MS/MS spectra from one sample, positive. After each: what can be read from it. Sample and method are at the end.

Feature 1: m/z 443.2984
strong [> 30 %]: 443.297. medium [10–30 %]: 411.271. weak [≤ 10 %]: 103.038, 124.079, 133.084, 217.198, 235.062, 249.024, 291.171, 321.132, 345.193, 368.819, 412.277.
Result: Ion formula probably C24H43O7+. This scan alone may not settle the call. Eluted at 3.7 min.

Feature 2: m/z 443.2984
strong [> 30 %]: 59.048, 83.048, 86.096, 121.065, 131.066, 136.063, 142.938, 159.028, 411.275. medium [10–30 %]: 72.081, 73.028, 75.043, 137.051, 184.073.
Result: Fragments with one fitting formula: 121.065 C8H9O+, 86.096 C5H12N+, 75.043 C3H7O2+, 73.028 C3H5O2+, 72.081 C4H10N+. No confident formula. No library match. Eluted at 3.7 min.

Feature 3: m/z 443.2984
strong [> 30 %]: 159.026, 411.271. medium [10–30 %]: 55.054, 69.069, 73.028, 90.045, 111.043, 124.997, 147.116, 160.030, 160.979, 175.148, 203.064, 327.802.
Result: Neutral losses: CH4O to 411.271. Fragments with one fitting formula: 147.116 C11H15+, 73.028 C3H5O2+, 55.054 C4H7+. Candidate ion formulas, none certain: C22H44NaO7+ (56% of fragment height). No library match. Eluted at 3.7 min.

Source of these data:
Species: Tunicata
Instrument: 6545 Q-TOF LC/MS
Preparation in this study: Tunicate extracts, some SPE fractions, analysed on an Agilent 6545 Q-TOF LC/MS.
Material: tunicate
Method: Agilent 6545 Q-TOF LC/MS
Dataset: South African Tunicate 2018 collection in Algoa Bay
